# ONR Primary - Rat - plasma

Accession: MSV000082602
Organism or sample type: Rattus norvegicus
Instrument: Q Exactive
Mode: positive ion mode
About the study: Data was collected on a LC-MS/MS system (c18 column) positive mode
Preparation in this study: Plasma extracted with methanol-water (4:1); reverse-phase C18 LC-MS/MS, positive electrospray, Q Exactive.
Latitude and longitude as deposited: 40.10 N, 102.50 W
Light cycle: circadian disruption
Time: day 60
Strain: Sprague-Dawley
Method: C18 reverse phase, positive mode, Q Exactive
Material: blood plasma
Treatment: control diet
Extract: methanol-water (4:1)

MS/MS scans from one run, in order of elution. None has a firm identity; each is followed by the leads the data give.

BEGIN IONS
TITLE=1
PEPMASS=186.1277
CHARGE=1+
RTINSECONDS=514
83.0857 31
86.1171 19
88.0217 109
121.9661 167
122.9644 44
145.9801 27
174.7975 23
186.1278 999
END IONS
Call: Likely inorganic or metal-containing ion. A better scan would help confirm this.

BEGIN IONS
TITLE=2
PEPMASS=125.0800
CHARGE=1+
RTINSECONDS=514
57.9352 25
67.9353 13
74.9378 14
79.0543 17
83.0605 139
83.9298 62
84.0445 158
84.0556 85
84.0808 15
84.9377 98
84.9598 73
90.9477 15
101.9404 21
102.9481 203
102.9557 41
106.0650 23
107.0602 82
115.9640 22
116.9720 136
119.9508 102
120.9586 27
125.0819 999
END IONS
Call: No confident formula. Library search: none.

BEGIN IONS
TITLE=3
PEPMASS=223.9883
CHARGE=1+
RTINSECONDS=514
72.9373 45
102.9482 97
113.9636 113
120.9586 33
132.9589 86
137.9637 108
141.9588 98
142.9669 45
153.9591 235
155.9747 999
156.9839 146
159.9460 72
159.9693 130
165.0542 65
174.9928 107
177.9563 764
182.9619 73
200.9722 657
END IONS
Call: Likely inorganic or metal-containing ion.
